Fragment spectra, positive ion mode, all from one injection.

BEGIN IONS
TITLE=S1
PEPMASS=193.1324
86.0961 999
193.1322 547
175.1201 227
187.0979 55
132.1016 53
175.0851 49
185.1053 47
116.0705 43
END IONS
Fragments with one fitting formula: 86.0961 C5H12N+. Commonly read as 86.0961 (leucine or isoleucine immonium), though other structures fit. Ranked ion formulas (unconfirmed): C11H17N2O+, score 0.73. Top candidate: [M+H]+ of C11H16N2O. Elutes at 111 s.

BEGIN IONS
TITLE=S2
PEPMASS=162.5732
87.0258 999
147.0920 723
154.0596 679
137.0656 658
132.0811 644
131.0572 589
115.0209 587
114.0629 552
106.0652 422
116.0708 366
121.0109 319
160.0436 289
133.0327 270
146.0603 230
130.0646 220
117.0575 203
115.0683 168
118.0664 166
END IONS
Not annotated. Elutes at 123 s.

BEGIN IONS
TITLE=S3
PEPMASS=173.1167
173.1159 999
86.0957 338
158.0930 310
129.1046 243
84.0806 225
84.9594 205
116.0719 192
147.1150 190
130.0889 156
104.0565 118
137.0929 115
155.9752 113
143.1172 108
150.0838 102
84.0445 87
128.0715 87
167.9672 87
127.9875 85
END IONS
Fragments with one fitting formula: 116.0719 C5H10NO2+. Elutes at 87 s.

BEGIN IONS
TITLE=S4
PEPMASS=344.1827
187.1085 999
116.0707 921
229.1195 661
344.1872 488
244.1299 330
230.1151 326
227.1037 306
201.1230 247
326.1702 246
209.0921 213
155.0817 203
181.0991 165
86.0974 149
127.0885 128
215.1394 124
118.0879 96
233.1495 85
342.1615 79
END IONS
[M+H]+ of C15H25N3O6; a weak lead is Glu-Val-Pro, CC(C)C(NC(=O)C(N)CCC(=O)O)C(=O)N1CCCC1C(=O)O or something close to it. Confidence 0.50. Elutes at 108 s.
Chance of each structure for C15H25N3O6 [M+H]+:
Glu-Val-Pro, CC(C)C(NC(=O)C(N)CCC(=O)O)C(=O)N1CCCC1C(=O)O 36%
Val-Glu-Pro, CC(C)C(N)C(=O)NC(CCC(=O)O)C(=O)N1CCCC1C(=O)O 3%
not listed 61%
Peak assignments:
m/z 86.0974 C5H12N+
m/z 116.0707 C5H10NO2+
m/z 118.0879 C5H12NO2+
m/z 127.0885 C6H11N2O+
m/z 155.0817 C7H11N2O2+
m/z 181.0991 C9H13N2O2+
m/z 187.1085 C8H15N2O3+
m/z 201.1230 C9H17N2O3+
m/z 209.0921 C10H13N2O3+
m/z 215.1394 C10H19N2O3+
m/z 227.1037 C10H15N2O4+
m/z 229.1195 C10H17N2O4+
m/z 230.1151 C9H16N3O4+
m/z 233.1495 C10H21N2O4+
m/z 244.1299 C10H18N3O4+
m/z 326.1702 C15H24N3O5+ loss of H2O

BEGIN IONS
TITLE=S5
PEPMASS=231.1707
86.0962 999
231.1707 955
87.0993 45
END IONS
[M+H]+ of C11H22N2O3; a weak lead is H-Ile-Val-OH, CCC(C)C(N)C(=O)NC(C(=O)O)C(C)C or something close to it. Confidence 0.51. Elutes at 112 s.
Chance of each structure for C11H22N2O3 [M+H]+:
H-Ile-Val-OH, CCC(C)C(N)C(=O)NC(C(=O)O)C(C)C 51%
Leucylvaline, CC(C)CC(N)C(=O)NC(C(=O)O)C(C)C 6%
not listed 43%
Peak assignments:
m/z 86.0962 C5H12N+
m/z 231.1707 precursor

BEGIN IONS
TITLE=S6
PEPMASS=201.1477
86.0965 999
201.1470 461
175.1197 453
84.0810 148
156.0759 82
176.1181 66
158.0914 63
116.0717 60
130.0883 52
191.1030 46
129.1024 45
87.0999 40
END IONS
No confident match or formula. Elutes at 113 s.

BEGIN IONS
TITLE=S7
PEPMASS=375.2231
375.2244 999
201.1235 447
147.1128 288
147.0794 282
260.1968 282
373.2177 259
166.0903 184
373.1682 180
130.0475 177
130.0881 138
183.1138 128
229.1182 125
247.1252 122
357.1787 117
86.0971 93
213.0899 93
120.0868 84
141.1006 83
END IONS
Fragments with one fitting formula: 130.0881 C6H12NO2+, 86.0971 C5H12N+. Commonly read as 86.0971 (leucine or isoleucine immonium), though other structures fit. Elutes at 83 s.

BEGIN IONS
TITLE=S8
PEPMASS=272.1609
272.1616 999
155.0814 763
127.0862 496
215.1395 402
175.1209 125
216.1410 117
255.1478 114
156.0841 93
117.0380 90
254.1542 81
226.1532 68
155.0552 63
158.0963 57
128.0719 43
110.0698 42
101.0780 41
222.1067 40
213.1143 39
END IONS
[M+H]+ of C12H21N3O4; a weak lead is Gly-Pro-Val, CC(C)C(NC(=O)C1CCCN1C(=O)CN)C(=O)O or something close to it. Confidence 0.56. Elutes at 100 s.
Chance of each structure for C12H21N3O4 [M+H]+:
Gly-Pro-Val, CC(C)C(NC(=O)C1CCCN1C(=O)CN)C(=O)O 56%
not listed 44%
Peak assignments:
m/z 110.0698 C5H8N3+
m/z 127.0862 C6H11N2O+
m/z 128.0719 C6H10NO2+
m/z 155.0814 C7H11N2O2+
m/z 158.0963 C11H12N+
m/z 213.1143 C11H17O4+ loss of CH5N3
m/z 215.1395 C10H19N2O3+ loss of C2H3NO
m/z 226.1532 C11H20N3O2+ loss of CH2O2
m/z 272.1616 precursor

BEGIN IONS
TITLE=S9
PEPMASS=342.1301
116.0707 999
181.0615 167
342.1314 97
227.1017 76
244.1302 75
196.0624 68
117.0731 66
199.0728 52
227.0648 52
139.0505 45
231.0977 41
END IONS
Tentative composition C14H20N3O7+. Confidence 0.53. Elutes at 102 s.
Chance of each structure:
Glu-Asp-Pro, NC(CCC(=O)O)C(=O)NC(CC(=O)O)C(=O)N1CCCC1C(=O)O as [M+H-H2O]+ 9%
O=C(O)CC(NC(=O)C1CCC(=O)N1)C(=O)N1CCCC1C(=O)O as [M+H]+ (in silico) 3%
not listed 88%
Peak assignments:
m/z 116.0707 C5H10NO2+
m/z 139.0505 C6H7N2O2+
m/z 181.0615 C8H9N2O3+
m/z 196.0624 C9H10NO4+
m/z 199.0728 C8H11N2O4+
m/z 227.0648 C9H11N2O5+
m/z 227.1017 C10H15N2O4+
m/z 231.0977 C9H15N2O5+
m/z 244.1302 C10H18N3O4+ loss of C4H2O3
m/z 342.1314 precursor

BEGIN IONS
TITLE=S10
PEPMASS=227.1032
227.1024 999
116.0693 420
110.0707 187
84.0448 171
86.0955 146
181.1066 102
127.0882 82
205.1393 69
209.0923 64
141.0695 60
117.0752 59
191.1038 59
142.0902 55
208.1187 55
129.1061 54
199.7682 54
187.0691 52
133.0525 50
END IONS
Likely formula C10H14N2O4 ([M+H]+, ion C10H15N2O4+). Elutes at 103 s.

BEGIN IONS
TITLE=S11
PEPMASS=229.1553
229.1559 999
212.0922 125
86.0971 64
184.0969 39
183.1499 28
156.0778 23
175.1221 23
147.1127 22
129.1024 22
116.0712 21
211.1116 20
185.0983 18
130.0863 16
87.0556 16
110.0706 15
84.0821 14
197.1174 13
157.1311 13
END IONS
Likely formula C11H20N2O3 ([M+H]+, ion C11H21N2O3+). Likely class: Carboxylic acids and derivatives. A better scan would help confirm this. Confidence 0.91. Elutes at 105 s.
Peak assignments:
m/z 84.0821 C5H10N+
m/z 86.0971 C5H12N+
m/z 87.0556 C3H7N2O+
m/z 116.0712 C5H10NO2+
m/z 129.1024 C6H13N2O+
m/z 130.0863 C6H12NO2+ loss of C5H9NO
m/z 147.1127 C6H15N2O2+ loss of C5H6O
m/z 175.1221 C11H15N2+ loss of 3 H2O
m/z 183.1499 C10H19N2O+ loss of CH2O2
m/z 184.0969 C9H14NO3+ loss of C2H7N
m/z 229.1559 precursor

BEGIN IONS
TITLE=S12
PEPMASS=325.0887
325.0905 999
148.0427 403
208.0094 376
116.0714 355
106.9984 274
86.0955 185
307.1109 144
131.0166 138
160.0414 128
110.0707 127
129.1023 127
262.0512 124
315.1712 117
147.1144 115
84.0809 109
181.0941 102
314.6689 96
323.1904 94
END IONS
Tentative composition C11H21N2O5S2+. Confidence 0.58. Elutes at 110 s.
Peak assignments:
m/z 84.0809 C5H10N+
m/z 86.0955 C5H12N+
m/z 116.0714 C5H10NO2+
m/z 129.1023 C6H13N2O+
m/z 131.0166 C5H7O2S+
m/z 147.1144 C6H15N2O2+
m/z 148.0427 C5H10NO2S+
m/z 160.0414 C6H10NO2S+
m/z 208.0094 C6H10NO3S2+
m/z 325.0905 precursor

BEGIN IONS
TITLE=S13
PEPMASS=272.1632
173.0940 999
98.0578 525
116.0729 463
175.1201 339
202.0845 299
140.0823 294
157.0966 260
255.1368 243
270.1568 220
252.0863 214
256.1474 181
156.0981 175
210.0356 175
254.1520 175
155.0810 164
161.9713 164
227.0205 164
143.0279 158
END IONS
Likely formula C12H21N3O4 ([M+H]+, ion C12H22N3O4+). A better scan would help confirm this. Confidence 0.73. Elutes at 77 s.
Peak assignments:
m/z 140.0823 C6H10N3O+
m/z 155.0810 C7H11N2O2+
m/z 157.0966 C7H13N2O2+
m/z 173.0940 C7H13N2O3+ loss of C5H9NO
m/z 202.0845 C7H12N3O4+ loss of C5H10
m/z 254.1520 C12H20N3O3+ loss of H2O
m/z 255.1368 C12H19N2O4+ loss of NH3

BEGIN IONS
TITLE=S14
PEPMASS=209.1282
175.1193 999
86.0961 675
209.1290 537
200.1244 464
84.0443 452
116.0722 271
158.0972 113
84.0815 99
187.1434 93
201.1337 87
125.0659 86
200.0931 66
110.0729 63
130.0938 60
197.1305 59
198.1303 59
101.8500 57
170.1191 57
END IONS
Fragments with one fitting formula: 116.0722 C5H10NO2+, 86.0961 C5H12N+, 84.0815 C5H10N+. Commonly read as 86.0961 (leucine or isoleucine immonium), though other structures fit. Elutes at 102 s.

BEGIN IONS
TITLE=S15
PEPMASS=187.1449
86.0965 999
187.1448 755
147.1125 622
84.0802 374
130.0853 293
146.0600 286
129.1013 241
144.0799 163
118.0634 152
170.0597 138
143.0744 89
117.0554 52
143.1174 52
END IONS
Tentative composition C9H19N2O2+. Possibly formed in the source. Confidence 0.86. Elutes at 112 s.
Peak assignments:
m/z 84.0802 C5H10N+
m/z 86.0965 C5H12N+
m/z 129.1013 C6H13N2O+ loss of C3H6O
m/z 130.0853 C6H12NO2+ loss of C3H7N
m/z 143.1174 C7H15N2O+ loss of C2H4O
m/z 147.1125 C6H15N2O2+ loss of C3H4
m/z 187.1448 precursor

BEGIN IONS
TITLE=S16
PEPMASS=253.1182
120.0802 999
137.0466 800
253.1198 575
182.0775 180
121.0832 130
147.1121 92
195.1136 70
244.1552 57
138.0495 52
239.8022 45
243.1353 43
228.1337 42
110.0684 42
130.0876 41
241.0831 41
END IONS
Likely formula C12H16N2O4 ([M+H]+, ion C12H17N2O4+). Confidence 0.76. Elutes at 78 s.
Chance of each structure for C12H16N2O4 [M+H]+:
H-Phe-Ser-OH, NC(Cc1ccccc1)C(=O)NC(CO)C(=O)O 29%
not listed 71%
Peak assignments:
m/z 120.0802 C8H10N+
m/z 130.0876 C6H12NO2+
m/z 195.1136 C10H15N2O2+ loss of C2H2O2
m/z 253.1198 precursor

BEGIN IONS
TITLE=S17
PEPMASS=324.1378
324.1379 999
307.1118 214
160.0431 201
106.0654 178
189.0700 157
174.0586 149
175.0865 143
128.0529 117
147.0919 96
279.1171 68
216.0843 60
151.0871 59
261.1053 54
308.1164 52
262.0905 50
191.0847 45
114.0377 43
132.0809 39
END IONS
[M+H]+ of C15H21N3O3S, probably CC1(C)SC(CNC(=O)C(N)c2ccccc2)NC1C(=O)O. Confidence 0.70. Elutes at 119 s.
Chance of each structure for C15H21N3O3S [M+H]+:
CC1(C)SC(CNC(=O)C(N)c2ccccc2)NC1C(=O)O 70%
not listed 30%
Peak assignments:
m/z 106.0654 C7H8N+ (*C(N)c1ccccc1)
m/z 114.0377 C5H8NS+
m/z 128.0529 C6H10NS+
m/z 132.0809 C9H10N+
m/z 147.0919 C9H11N2+
m/z 151.0871 C8H11N2O+ (*NC(=O)C(N)c1ccccc1)
m/z 160.0431 C6H10NO2S+ (*C1NC(C(=O)O)C(C)(C)S1)
m/z 174.0586 C7H12NO2S+ (*CC1NC(C(=O)O)C(C)(C)S1)
m/z 175.0865 C10H11N2O+
m/z 189.0700 C7H13N2O2S+ (*NCC1NC(C(=O)O)C(C)(C)S1)
m/z 191.0847 C7H15N2O2S+ (*NCC1NC(C(=O)O)C(C)(C)S1)
m/z 216.0843 C13H14NS+
m/z 261.1053 C14H17N2OS+ loss of CH5NO2
m/z 262.0905 C14H16NO2S+ loss of CH6N2O
m/z 279.1171 C14H19N2O2S+ loss of CH3NO
m/z 307.1118 C15H19N2O3S+ loss of NH3
m/z 324.1379 precursor

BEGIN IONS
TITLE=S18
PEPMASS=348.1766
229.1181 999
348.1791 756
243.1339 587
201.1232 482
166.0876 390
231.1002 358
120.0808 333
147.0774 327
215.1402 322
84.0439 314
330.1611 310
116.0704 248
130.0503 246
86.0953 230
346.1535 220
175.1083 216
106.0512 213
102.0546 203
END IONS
Tentative composition C14H26N3O7+. Confidence 0.71. Elutes at 88 s.
Chance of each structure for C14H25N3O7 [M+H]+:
CC(C)CC(NC(=O)CCC(N)C(=O)O)C(=O)NC(CO)C(=O)O 14%
Glu-Leu-Ser, CC(C)CC(NC(=O)C(N)CCC(=O)O)C(=O)NC(CO)C(=O)O 10%
Glu-Ile-Ser, CCC(C)C(NC(=O)C(N)CCC(=O)O)C(=O)NC(CO)C(=O)O 8%
Glu-Val-Thr, CC(C)C(NC(=O)C(N)CCC(=O)O)C(=O)NC(C(=O)O)C(C)O 4%
not listed 64%
Peak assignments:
m/z 84.0439 C4H6NO+
m/z 86.0953 C5H12N+
m/z 102.0546 C4H8NO2+
m/z 106.0512 C3H8NO3+
m/z 116.0704 C5H10NO2+
m/z 120.0808 C8H10N+
m/z 130.0503 C5H8NO3+
m/z 147.0774 C5H11N2O3+
m/z 166.0876 C9H12NO2+
m/z 175.1083 C7H15N2O3+
m/z 201.1232 C9H17N2O3+
m/z 215.1402 C10H19N2O3+
m/z 229.1181 C10H17N2O4+
m/z 243.1339 C11H19N2O4+
m/z 348.1791 precursor

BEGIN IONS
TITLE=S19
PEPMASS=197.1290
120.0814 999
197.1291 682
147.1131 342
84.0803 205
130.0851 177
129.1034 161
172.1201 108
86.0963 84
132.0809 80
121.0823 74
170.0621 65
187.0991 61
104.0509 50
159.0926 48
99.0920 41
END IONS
Tentative composition C10H17N2O2+. A better scan would help confirm this. Confidence 0.85. Elutes at 112 s.
Peak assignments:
m/z 84.0803 C5H10N+
m/z 86.0963 C5H12N+
m/z 99.0920 C5H11N2+ loss of C5H6O2
m/z 104.0509 C7H6N+ loss of C3H11NO2
m/z 120.0814 C8H10N+ loss of C2H7NO2
m/z 129.1034 C6H13N2O+ loss of C4H4O
m/z 130.0851 C6H12NO2+ loss of C4H5N
m/z 132.0809 C9H10N+ loss of CH7NO2
m/z 147.1131 C6H15N2O2+ loss of C4H2
m/z 197.1291 precursor

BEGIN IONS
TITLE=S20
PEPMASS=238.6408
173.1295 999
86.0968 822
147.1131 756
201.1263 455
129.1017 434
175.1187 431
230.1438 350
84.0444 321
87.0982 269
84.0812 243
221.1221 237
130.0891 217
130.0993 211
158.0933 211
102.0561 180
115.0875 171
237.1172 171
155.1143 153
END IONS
No confident match or formula. Elutes at 105 s.

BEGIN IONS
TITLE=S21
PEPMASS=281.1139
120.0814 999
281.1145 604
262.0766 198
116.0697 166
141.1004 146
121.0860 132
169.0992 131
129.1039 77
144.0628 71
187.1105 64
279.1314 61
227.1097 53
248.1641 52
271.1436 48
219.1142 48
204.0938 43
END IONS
Tentative composition C13H17N2O5+. Confidence 0.61. Elutes at 95 s.
Chance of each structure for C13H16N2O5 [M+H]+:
H-phe-asp-oh, NC(Cc1ccccc1)C(=O)NC(CC(=O)O)C(=O)O 38%
Asp-Phe, NC(CC(=O)O)C(=O)NC(Cc1ccccc1)C(=O)O 3%
not listed 59%
Peak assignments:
m/z 116.0697 C5H10NO2+
m/z 120.0814 C8H10N+
m/z 129.1039 C6H13N2O+
m/z 169.0992 C8H13N2O2+
m/z 219.1142 C12H15N2O2+ loss of CH2O3
m/z 281.1145 precursor

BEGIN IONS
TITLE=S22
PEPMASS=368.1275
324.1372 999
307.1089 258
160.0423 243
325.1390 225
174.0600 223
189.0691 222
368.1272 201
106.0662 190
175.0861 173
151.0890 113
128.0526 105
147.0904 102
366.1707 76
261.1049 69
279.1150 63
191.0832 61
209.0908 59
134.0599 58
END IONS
[M+H]+ of C16H21N3O5S; a weak lead is CC1(C)SC(C(NC(=O)C(N)c2ccccc2)C(=O)O)NC1C(=O)O or something close to it. Likely class: Carboxylic acids and derivatives. Confidence 0.50. Elutes at 110 s.
Chance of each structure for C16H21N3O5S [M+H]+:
CC1(C)SC(C(NC(=O)C(N)c2ccccc2)C(=O)O)NC1C(=O)O 50%
not listed 50%
Peak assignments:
m/z 106.0662 C7H8N+
m/z 128.0526 C6H10NS+
m/z 134.0599 C8H8NO+
m/z 147.0904 C9H11N2+
m/z 151.0890 C5H15N2OS+
m/z 160.0423 C6H10NO2S+
m/z 174.0600 C7H12NO2S+
m/z 175.0861 C10H11N2O+
m/z 209.0908 C10H13N2O3+
m/z 261.1049 C14H17N2OS+
m/z 279.1150 C14H19N2O2S+ loss of C2H3NO3
m/z 307.1089 C15H19N2O3S+ loss of CH3NO2
m/z 324.1372 C15H22N3O3S+ loss of CO2
m/z 368.1272 precursor

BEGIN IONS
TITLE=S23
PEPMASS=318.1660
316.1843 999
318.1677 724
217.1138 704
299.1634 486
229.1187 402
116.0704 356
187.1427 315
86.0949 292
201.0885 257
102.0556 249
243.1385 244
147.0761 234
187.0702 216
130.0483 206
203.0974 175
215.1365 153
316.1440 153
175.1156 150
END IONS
Tentative composition C13H24N3O6+. A better scan would help confirm this. Elutes at 77 s.

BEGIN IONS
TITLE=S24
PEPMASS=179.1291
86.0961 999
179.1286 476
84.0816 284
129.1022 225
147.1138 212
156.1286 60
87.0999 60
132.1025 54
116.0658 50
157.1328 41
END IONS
Fragments with one fitting formula: 86.0961 C5H12N+, 84.0816 C5H10N+. Commonly read as 86.0961 (leucine or isoleucine immonium), 84.0816 (lysine or pipecolate immonium), though other structures fit. Elutes at 111 s.

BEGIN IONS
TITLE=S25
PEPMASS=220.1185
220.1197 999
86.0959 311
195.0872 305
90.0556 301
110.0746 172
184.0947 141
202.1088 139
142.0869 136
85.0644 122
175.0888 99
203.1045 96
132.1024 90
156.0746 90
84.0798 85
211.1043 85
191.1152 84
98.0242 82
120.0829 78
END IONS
Tentative composition C9H18NO5+. Confidence 0.87. Elutes at 105 s.
Chance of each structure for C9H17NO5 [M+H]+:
pantothenic acid, CC(C)(CO)C(O)C(=O)NCCC(=O)O 34%
not listed 66%
Peak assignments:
m/z 84.0798 C5H10N+
m/z 85.0644 C5H9O+
m/z 86.0959 C5H12N+
m/z 90.0556 C3H8NO2+
m/z 98.0242 C4H4NO2+
m/z 132.1024 C6H14NO2+ loss of C3H4O3
m/z 142.0869 C7H12NO2+ loss of C2H6O3
m/z 202.1088 C9H16NO4+ loss of H2O
m/z 220.1197 precursor

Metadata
Source: Mus musculus
Instrument: maXis
Study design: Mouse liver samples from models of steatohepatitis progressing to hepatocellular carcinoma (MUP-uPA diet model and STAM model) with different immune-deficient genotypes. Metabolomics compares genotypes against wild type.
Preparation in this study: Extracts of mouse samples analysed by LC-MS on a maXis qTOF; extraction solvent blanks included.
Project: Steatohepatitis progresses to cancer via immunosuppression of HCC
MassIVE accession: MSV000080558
